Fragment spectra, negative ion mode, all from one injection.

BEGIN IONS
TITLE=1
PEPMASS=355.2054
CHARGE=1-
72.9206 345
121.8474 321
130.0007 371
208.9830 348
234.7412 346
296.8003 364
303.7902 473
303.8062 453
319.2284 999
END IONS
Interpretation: Ion formula probably C20H32ClO3-. Some main peaks are unassigned, so the spectrum may be mixed. Eluted at 547 s. Energy setting: 40.

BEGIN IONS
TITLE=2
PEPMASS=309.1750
79.9576 88
96.9604 866 HO4S-
309.1749 999 precursor
END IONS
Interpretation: Likely C12-ae1s (tentative), CCCCCCCCCCCCOCCOS(=O)(=O)O or a close isomer (C14H30O5S, [M-H]-). Class: Organic sulfuric acids and derivatives. Eluted at 549 s. Energy setting: 40.
Candidates for C14H30O5S [M-H]-, with the chance of each: C12-ae1s (tentative), CCCCCCCCCCCCOCCOS(=O)(=O)O, p=81%; something else, p=19%

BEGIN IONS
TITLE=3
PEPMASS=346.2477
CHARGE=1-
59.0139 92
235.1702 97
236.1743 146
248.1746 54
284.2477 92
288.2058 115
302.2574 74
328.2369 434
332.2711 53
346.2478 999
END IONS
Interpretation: The ion is C22H33O3-. What was isolated is the M+1 isotope of that ion. Eluted at 551 s. Energy setting: 40.

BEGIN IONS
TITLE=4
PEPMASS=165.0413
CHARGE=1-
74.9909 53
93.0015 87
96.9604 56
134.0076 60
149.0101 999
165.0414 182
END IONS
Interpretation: Ranked ion formulas (unconfirmed): C6H13OS2-, score 0.40. Eluted at 551 s. Energy setting: 40.

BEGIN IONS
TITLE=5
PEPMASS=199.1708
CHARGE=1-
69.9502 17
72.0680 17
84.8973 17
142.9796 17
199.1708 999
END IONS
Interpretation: The ion is C12H23O2-. Eluted at 552 s. Energy setting: 40.

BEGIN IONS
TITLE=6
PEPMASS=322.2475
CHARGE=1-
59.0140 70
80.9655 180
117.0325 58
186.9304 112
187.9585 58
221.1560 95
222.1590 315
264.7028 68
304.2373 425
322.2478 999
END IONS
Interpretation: The ion is C20H33O3-. What was isolated is the M+1 isotope of that ion. Eluted at 552 s. Energy setting: 40.

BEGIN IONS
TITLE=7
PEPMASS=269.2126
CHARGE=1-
59.0139 999 C2H3O2-
269.2127 702 precursor
END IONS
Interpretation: Ion C16H29O3-, likely [M-H]- of C16H30O3; structure open. Eluted at 556 s. Energy setting: 40.

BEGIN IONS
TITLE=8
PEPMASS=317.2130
59.0139 503 C2H3O2-
69.0347 88 C4H5O-
71.0140 198 C3H3O2-
109.0661 99 C7H9O-
112.9861 126
129.0562 104 C6H9O3-
163.1497 96 C12H19-
203.1812 234 C15H23-
273.2229 108 C19H29O- (loss of CO2)
317.2130 999 precursor
END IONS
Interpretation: Tentatively the lipid FA 20:5;O (C20H30O3, [M-H]-). Eluted at 556 s. Energy setting: 40.

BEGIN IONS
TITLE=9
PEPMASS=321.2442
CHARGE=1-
59.0138 22 C2H3O2-
115.0402 16 C5H7O3-
157.0875 154 C8H13O3-
163.1498 88 C12H19-
181.1240 124 C11H17O2-
209.1189 83 C12H17O3-
259.2445 21 C19H31- (loss of CH2O3)
303.2337 323 C20H31O2- (loss of H2O)
303.8036 18
321.2443 999 precursor
END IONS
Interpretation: Probably FA 20:3;O, C20H34O3, as [M-H]-. Eluted at 557 s. Energy setting: 40.

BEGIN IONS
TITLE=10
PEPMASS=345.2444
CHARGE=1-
59.0138 90 C2H3O2-
69.0347 99 C4H5O-
143.0718 297 C7H11O3-
193.1238 490 C12H17O2-
201.1655 117 C15H21-
283.2435 266 C21H31- (loss of CH2O3)
301.2548 77 C21H33O- (loss of CO2)
327.2338 410 C22H31O2- (loss of H2O)
331.2683 78
345.2446 999 precursor
END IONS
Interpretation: Ion C22H33O3-, likely [M-H]- of C22H34O3; structure open. Eluted at 558 s. Energy setting: 40.

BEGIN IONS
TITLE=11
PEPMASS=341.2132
69.0347 600 C4H5O-
71.0504 701 C4H7O-
93.0712 267 C7H9-
97.0663 303 C6H9O-
107.0869 215 C8H11-
115.0403 706 C5H7O3-
121.1028 218 C9H13-
241.1970 362 C18H25-
297.2232 999 C21H29O- (loss of CO2)
341.2134 736 precursor
END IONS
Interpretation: Tentatively the lipid FA 22:7;O (C22H30O3, [M-H]-). Eluted at 562 s. Energy setting: 40.

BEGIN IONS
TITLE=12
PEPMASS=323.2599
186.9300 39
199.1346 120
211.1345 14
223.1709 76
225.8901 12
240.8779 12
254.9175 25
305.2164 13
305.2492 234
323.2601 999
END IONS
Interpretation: Mass differences fit H2O to 305.2492. Ranked ion formulas (unconfirmed): C20H35O3-, score 0.94. The first would be C20H36O3 as [M-H]-. Under C20H35O3-: assigned ions: 305.2492 C20H33O2-, 223.1709 C14H23O2-, 211.1345 C12H19O3-, 199.1346 C11H19O3-. Eluted at 562 s. Energy setting: 40.

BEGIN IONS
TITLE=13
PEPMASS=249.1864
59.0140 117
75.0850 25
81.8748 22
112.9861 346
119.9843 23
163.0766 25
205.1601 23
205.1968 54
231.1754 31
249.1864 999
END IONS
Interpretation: The ion is C16H25O2-. Eluted at 563 s. Energy setting: 40.

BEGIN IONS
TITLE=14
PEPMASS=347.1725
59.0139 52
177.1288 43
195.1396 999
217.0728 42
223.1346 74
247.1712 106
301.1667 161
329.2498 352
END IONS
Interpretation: No confident match or formula. The spectrum may be mixed. Eluted at 566 s. Energy setting: 40.

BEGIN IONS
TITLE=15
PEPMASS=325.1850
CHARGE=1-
183.0126 498 C8H7O3S-
325.1850 999 precursor
END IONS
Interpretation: Tentatively 4-dodecan-6-ylbenzenesulfonic acid, CCCCCCC(CCCCC)c1ccc(S(=O)(=O)O)cc1 or a related isomer (C18H30O3S, [M-H]-). Class: Benzene and substituted derivatives. Eluted at 567 s. Energy setting: 40.
Candidates for C18H30O3S [M-H]-, with the chance of each: 4-dodecan-3-ylbenzenesulfonic acid, CCCCCCCCCC(CC)c1ccc(S(=O)(=O)O)cc1, p=30%; 4-dodecan-2-ylbenzenesulfonic acid, CCCCCCCCCCC(C)c1ccc(S(=O)(=O)O)cc1, p=9%; 4-dodecan-6-ylbenzenesulfonic acid, CCCCCCC(CCCCC)c1ccc(S(=O)(=O)O)cc1, p=3%; 4-(4,6,8-trimethylnonan-3-yl)benzenesulfonic acid, CCC(c1ccc(S(=O)(=O)O)cc1)C(C)CC(C)CC(C)C, p=3%; something else, p=55%

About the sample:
Sample origin: Homo sapiens
MS platform: Thermo Q Exactive HF-X Orbitrap
Material: monocytes (cultured cells)
Method: reversed phase C18, negative mode
Treatment: untreated control
Sample: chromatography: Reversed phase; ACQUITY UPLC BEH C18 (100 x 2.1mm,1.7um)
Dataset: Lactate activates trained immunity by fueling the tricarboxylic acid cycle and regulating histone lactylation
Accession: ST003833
